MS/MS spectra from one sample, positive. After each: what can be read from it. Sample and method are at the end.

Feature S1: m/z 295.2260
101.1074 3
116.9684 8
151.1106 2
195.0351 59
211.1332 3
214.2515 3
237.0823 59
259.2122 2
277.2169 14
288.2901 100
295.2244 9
Ion formula probably C18H31O3+. Some main peaks are unassigned, so the spectrum may be mixed. RT = 0.8 min

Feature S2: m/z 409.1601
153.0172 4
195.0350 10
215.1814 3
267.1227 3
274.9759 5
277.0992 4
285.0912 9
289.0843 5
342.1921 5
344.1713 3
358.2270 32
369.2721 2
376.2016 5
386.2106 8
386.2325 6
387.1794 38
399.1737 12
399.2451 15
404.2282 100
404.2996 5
Composition C22H26NaO6+; not identified further. Another ion of the same compound would help confirm this. Some main peaks are unassigned, so the spectrum may be mixed. RT = 0.6 min

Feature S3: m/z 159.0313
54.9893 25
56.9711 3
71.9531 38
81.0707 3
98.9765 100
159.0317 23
Likely inorganic or metal-containing ion. Estimated probability 0.80. RT = 0.8 min

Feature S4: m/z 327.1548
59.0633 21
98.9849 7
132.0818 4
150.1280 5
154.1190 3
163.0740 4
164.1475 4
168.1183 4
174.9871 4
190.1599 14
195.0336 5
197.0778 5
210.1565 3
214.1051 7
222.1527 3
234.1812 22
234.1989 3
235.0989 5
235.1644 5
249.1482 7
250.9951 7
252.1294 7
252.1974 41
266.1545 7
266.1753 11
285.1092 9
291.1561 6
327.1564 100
Losses from the precursor: C3H6 to 285.1092. By mass alone: 150.1280 C10H16N+, 132.0818 C9H10N+. RT = 0.6 min

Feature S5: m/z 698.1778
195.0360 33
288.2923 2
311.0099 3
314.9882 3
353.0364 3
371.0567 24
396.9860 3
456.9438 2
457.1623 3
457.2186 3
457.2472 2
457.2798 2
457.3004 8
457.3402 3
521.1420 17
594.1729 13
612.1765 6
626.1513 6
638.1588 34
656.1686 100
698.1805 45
Losses from the precursor: C2H2O to 656.1686, C2H4O2 to 638.1588. RT = 0.8 min

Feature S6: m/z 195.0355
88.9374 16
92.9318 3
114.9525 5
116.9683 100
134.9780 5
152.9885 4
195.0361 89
Likely inorganic or metal-containing ion. Estimated probability 0.80. RT = 0.7 min

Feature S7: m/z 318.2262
55.0589 11
67.0565 42
69.0337 14 C4H5O+
71.0526 11
71.0882 37
81.0725 20
83.0494 11 C5H7O+
85.0289 12 C4H5O2+
95.0489 13 C6H7O+
99.0810 56 C6H11O+
139.1120 21 C9H15O+ (C7H17NO4 lost)
144.0877 14
151.1116 35 C10H15O+ (C6H17NO4 lost)
157.1198 21
169.1217 55 C10H17O2+ (C6H15NO3 lost)
177.1255 12
216.9480 26
234.9615 22
240.1637 22
241.1433 46 C13H21O4+ (C3H11NO lost)
252.9825 17
256.9640 14
258.1672 19
260.1618 20
283.1893 41 C16H27O4+ (H2O + NH3 lost)
295.0362 22
300.2169 43 C16H30NO4+ (H2O lost)
318.2251 100 C16H32NO5+ precursor
Ion formula probably C16H32NO5+. Estimated probability 0.55. RT = 0.7 min

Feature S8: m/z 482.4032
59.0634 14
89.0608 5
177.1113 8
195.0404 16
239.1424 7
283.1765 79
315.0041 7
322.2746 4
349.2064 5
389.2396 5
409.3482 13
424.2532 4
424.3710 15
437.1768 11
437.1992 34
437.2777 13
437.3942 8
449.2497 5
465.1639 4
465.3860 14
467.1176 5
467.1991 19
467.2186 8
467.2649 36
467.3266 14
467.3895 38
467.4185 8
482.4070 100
Ion formula probably C25H56NO7+. The call may need more than this one scan. RT = 0.8 min

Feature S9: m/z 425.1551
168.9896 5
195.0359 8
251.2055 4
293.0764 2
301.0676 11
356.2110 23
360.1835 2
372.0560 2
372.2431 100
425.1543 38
Ion formula probably C22H26NaO7+. This scan alone may not settle the call. Some main peaks are unassigned, so the spectrum may be mixed. RT = 0.7 min

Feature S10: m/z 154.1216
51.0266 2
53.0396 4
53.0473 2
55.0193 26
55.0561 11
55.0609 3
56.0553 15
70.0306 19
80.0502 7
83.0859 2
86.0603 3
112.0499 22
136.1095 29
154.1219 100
Likely formula C9H15NO ([M+H]+, ion C9H16NO+). RT = 0.6 min

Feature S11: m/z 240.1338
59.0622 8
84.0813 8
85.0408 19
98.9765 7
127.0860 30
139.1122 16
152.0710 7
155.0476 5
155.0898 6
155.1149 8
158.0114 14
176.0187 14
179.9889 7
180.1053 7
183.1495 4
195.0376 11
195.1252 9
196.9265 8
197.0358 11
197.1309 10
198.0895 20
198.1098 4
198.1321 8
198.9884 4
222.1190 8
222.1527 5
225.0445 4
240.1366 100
By mass alone: 85.0408 C3H5N2O+, 84.0813 C5H10N+. RT = 0.7 min

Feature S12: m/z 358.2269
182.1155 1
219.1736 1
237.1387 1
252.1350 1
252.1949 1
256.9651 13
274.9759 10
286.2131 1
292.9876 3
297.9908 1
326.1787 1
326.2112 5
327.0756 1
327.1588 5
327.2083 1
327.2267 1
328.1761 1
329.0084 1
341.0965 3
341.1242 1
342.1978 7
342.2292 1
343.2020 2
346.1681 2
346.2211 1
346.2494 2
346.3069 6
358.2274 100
Ion formula probably C24H28N3+. RT = 0.6 min

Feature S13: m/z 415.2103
59.0631 15
91.0560 2
117.0656 1
119.0859 34 C9H11+
135.0785 6
159.1179 2 C12H15+
161.0723 2
171.0877 2
195.0331 6
198.0869 3
221.0856 2
221.1320 3 C17H17+ (C7H14O6 lost)
240.1358 29
240.1714 9
240.1955 2
240.2063 2
256.9627 8
274.9789 7
292.9824 2
295.1215 2
332.9516 1
354.9366 1
355.1120 1
372.8726 2
373.0987 2
397.2046 4
397.3111 2
415.2132 100 C24H31O6+ precursor
Ion formula probably C24H31O6+. Estimated probability 0.56. RT = 0.7 min.
Structure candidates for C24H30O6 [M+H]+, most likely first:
- Dimethyldibenzylidene sorbitol, Cc1ccc(C2OC3COC(c4ccc(C)c(C)c4)OC3C(C(O)CO)O2)cc1C 0.18
- CCc1ccc(C2OC3COC(c4ccc(CC)cc4)OC3C(C(O)CO)O2)cc1 0.11
- Cc1cc(C)cc(C2OC3COC(c4cc(C)cc(C)c4)OC3C(C(O)CO)O2)c1 0.05
- CCc1cccc(C2OC3COC(c4cccc(CC)c4)OC3C(C(O)CO)O2)c1 0.03
- none of these 0.63

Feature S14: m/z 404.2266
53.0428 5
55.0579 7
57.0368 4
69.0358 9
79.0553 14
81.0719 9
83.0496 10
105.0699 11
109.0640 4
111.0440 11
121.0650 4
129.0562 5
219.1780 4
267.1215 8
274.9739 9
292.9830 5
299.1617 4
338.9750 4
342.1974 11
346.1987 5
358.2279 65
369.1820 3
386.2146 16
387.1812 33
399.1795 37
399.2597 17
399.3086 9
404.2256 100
By mass alone: 105.0699 C8H9+, 79.0553 C6H7+. RT = 0.6 min

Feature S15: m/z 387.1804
59.0624 13
100.1128 4
105.0700 90 C8H9+
121.0653 6 C8H9O+
150.1282 11
172.9435 3
173.1284 8
174.9986 4
195.0355 5
196.9530 6
211.1707 3
214.1789 6
214.9646 4
219.1647 4
228.1959 6
232.1674 3
232.9912 12
233.1318 4 C18H17+ (C4H10O6 lost)
250.0808 4
250.1770 11
250.1935 3
257.1455 4
257.1726 4
257.2054 4
267.1198 4
274.9774 10
292.9870 7
387.1792 100 C22H27O6+ precursor
Tentatively Cc1ccc(C2OC3COC(c4ccc(C)cc4)OC3C(C(O)CO)O2)cc1 (C22H26O6, [M+H]+). Estimated probability 0.68. RT = 0.6 min.
Structure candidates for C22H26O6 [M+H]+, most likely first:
- Cc1ccc(C2OC3COC(c4ccc(C)cc4)OC3C(C(O)CO)O2)cc1 0.68
- none of these 0.32

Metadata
Species: Rattus norvegicus
Preparation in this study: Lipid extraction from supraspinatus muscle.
Sample: health: rotator cuff tear; setting: left shoulder; material: supraspinatus muscle; time: 60 days after surgery
Study: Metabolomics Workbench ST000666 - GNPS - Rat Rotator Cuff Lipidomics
